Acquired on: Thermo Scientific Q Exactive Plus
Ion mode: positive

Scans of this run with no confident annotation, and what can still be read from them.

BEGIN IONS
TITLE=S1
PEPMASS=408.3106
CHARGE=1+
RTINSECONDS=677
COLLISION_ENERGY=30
105.0700 4 C8H9+
107.0856 5 C8H11+
119.0855 4
133.1012 4
145.1012 4
147.1168 4
159.1169 4 C12H15+
199.1481 4
213.1640 6 C16H21+
337.2525 4
355.2634 100 C24H35O2+ (2 H2O + NH3 lost)
356.2671 13
373.2740 14 C24H37O3+ (H2O + NH3 lost)
408.3115 5 C24H42NO4+ precursor
END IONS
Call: [M+NH4]+ of C24H38O4; a weak lead is 7alpha-hydroxy-3-oxo-5beta-cholan-24-oate, CC(CCC(=O)O)C1CCC2C3C(O)CC4CC(=O)CCC4(C)C3CCC12C or something close to it. (p = 0.69).
Structure candidates for C24H38O4 [M+NH4]+, most likely first: Apocholic acid, CC(CCC(=O)O)C1CCC2=C3CCC4CC(O)CCC4(C)C3CC(O)C21C, p=30%; 7alpha-hydroxy-3-oxo-5beta-cholan-24-oate, CC(CCC(=O)O)C1CCC2C3C(O)CC4CC(=O)CCC4(C)C3CCC12C, p=12%; something else, p=58%

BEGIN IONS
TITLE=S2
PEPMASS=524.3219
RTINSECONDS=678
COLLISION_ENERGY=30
73.0289 55 C3H5O2+
80.0547 18
87.0442 28 C4H7O2+
89.0598 79
110.0362 20 C6H6O2+•
133.0859 44
134.0447 60 C4H8NO4+
177.1122 18
209.1326 23 C16H17+
227.1434 17 C16H19O+
319.2422 26
337.2527 56
470.2900 100 C28H40NO5+ (3 H2O lost)
488.3006 50 C28H42NO6+ (2 H2O lost)
END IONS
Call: [M+H]+ of C28H45NO8; probably Asp-CA, CC(CCC(=O)NC(CC(=O)O)C(=O)O)C1CCC2C3C(O)CC4CC(O)CCC4(C)C3CC(O)C12C or a near isomer. (p = 0.77)

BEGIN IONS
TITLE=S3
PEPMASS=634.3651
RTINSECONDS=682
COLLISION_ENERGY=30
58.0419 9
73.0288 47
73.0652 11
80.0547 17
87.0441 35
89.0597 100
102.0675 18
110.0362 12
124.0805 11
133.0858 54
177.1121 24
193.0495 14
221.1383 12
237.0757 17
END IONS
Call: By mass alone: 89.0597 C4H9O2+, 87.0441 C4H7O2+, 73.0652 C4H9O+, 73.0288 C3H5O2+. Commonly read as 89.0597 (polyethylene glycol unit), though other structures fit. No confident formula. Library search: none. The spectrum may be mixed.

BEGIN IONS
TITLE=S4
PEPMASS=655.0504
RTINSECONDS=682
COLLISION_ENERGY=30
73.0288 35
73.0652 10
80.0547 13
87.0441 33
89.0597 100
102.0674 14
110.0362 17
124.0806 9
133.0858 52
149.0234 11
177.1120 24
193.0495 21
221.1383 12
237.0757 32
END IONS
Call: By mass alone: 89.0597 C4H9O2+, 87.0441 C4H7O2+, 73.0652 C4H9O+, 73.0288 C3H5O2+. Commonly read as 89.0597 (polyethylene glycol unit), though other structures fit. Candidate ion formulas, none certain: C17H24N2O23P+ (92% of fragment height). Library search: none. The spectrum may be mixed.

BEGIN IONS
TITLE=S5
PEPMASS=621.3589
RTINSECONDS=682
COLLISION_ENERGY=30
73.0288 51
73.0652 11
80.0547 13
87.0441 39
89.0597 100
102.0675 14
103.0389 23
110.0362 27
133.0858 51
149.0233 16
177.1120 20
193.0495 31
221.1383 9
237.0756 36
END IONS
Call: By mass alone: 103.0389 C4H7O3+, 89.0597 C4H9O2+, 87.0441 C4H7O2+, 73.0652 C4H9O+, 73.0288 C3H5O2+. Commonly read as 89.0597 (polyethylene glycol unit), though other structures fit. No confident formula. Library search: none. The spectrum may be mixed.

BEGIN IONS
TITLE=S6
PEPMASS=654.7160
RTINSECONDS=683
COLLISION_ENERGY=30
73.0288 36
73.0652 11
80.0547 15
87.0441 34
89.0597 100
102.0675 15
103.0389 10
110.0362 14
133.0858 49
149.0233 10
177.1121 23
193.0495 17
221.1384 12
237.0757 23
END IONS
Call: By mass alone: 103.0389 C4H7O3+, 89.0597 C4H9O2+, 87.0441 C4H7O2+, 73.0652 C4H9O+, 73.0288 C3H5O2+. Commonly read as 89.0597 (polyethylene glycol unit), though other structures fit. No confident formula. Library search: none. The spectrum may be mixed.

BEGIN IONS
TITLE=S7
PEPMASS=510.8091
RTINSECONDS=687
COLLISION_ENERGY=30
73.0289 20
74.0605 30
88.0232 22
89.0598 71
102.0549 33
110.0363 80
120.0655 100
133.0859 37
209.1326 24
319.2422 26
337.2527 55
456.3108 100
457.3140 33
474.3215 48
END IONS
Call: By mass alone: 120.0655 C4H10NO3+, 102.0549 C4H8NO2+, 89.0598 C4H9O2+, 74.0605 C3H8NO+, 73.0289 C3H5O2+. Commonly read as 89.0598 (polyethylene glycol unit), though other structures fit. No confident formula. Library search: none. The spectrum may be mixed.

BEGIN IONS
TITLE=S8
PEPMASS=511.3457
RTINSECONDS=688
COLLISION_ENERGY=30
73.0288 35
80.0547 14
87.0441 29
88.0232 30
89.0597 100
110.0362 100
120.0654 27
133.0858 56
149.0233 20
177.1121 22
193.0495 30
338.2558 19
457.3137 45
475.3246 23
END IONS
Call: [M+H]+ of C28H47NO7; probably Thr-CA, CC(O)C(NC(=O)CCC(C)C1CCC2C3C(O)CC4CC(O)CCC4(C)C3CC(O)C12C)C(=O)O or a near isomer. Likely class: Steroids and steroid derivatives. What was isolated is the M+1 isotope of that ion. (p = 0.77) The spectrum may be mixed.

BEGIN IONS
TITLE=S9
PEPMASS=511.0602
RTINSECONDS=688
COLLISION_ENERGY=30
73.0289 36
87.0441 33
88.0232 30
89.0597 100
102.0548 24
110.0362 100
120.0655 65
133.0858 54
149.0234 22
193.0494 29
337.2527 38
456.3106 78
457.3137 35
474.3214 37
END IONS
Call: By mass alone: 120.0655 C4H10NO3+, 102.0548 C4H8NO2+, 89.0597 C4H9O2+, 87.0441 C4H7O2+, 73.0289 C3H5O2+. Commonly read as 89.0597 (polyethylene glycol unit), though other structures fit. No confident formula. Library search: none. The spectrum may be mixed.

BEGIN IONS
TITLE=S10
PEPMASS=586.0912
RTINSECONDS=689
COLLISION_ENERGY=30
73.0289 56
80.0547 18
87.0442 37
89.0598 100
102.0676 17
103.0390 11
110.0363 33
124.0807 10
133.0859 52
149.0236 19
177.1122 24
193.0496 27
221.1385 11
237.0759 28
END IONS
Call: By mass alone: 103.0390 C4H7O3+, 89.0598 C4H9O2+, 87.0442 C4H7O2+, 73.0289 C3H5O2+. Commonly read as 89.0598 (polyethylene glycol unit), though other structures fit. No confident formula. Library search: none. The spectrum may be mixed.

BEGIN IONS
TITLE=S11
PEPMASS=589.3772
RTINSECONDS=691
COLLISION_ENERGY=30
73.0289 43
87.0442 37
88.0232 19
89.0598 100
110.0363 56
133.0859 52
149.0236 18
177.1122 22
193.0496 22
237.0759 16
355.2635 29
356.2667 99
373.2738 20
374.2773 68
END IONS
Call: Likely formula C30H50O10 ([M+NH4]+, ion C30H54NO10+). What was isolated is the M+1 isotope of that ion. (p = 0.92)

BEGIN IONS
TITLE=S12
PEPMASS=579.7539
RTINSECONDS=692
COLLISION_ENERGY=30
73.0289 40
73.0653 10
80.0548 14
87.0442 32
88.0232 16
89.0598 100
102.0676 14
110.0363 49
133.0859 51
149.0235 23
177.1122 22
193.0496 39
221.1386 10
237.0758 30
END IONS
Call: By mass alone: 89.0598 C4H9O2+, 87.0442 C4H7O2+, 73.0653 C4H9O+, 73.0289 C3H5O2+. Commonly read as 89.0598 (polyethylene glycol unit), though other structures fit. No confident formula. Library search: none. The spectrum may be mixed.

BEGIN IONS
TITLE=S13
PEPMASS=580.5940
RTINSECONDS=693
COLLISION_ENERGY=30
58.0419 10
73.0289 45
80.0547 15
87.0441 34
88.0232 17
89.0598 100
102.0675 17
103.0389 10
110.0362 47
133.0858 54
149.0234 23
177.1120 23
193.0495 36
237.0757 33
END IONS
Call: By mass alone: 103.0389 C4H7O3+, 89.0598 C4H9O2+, 87.0441 C4H7O2+, 73.0289 C3H5O2+. Commonly read as 89.0598 (polyethylene glycol unit), though other structures fit. No confident formula. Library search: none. The spectrum may be mixed.

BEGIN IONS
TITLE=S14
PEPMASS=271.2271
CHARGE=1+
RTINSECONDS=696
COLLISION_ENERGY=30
55.0549 36 C4H7+
69.0704 100 C5H9+
81.0701 65 C6H9+
83.0859 76 C6H11+
95.0856 83 C7H11+
97.1012 79 C7H13+
109.1013 41 C8H13+
111.1170 40 C8H15+
121.1011 46 C9H13+
133.1012 32
135.1164 52 C10H15+
217.1953 68 C16H25+ (3 H2O lost)
235.2060 51 C16H27O+ (2 H2O lost)
253.2161 28 C16H29O2+ (H2O lost)
END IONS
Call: The ion is C16H31O3+. Likely class: Fatty Acyls. (p = 1.00)

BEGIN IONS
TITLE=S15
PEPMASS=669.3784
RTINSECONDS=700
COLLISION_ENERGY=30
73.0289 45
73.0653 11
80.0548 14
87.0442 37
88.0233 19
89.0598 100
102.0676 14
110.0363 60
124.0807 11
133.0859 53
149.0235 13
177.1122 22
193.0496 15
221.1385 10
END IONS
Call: By mass alone: 89.0598 C4H9O2+, 87.0442 C4H7O2+, 73.0653 C4H9O+, 73.0289 C3H5O2+. Commonly read as 89.0598 (polyethylene glycol unit), though other structures fit. No confident formula. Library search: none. The spectrum may be mixed.
